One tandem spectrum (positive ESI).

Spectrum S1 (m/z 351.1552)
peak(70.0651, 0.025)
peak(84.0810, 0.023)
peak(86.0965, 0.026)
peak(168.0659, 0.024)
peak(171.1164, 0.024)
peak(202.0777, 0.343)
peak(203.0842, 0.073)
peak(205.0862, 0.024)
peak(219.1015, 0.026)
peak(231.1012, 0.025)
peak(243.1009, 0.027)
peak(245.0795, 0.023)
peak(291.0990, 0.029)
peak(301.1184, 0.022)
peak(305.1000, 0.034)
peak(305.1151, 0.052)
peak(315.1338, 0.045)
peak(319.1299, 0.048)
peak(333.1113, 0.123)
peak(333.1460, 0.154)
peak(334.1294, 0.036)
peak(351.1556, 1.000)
Composition C17H23N2O6+; not identified further. A better scan would help confirm this. Retention 157 s.

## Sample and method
Listed for the study as a whole: Synechococcus, environmental samples
Acquired on: Orbitrap Exploris 480
This injection: material: DOM extract with low algal extract (5 ug); method: Pos mode, MS2, Orbitrap Exploris 480, C18
Study: DOM Interlab Ring Trial LCMS - Lab 26
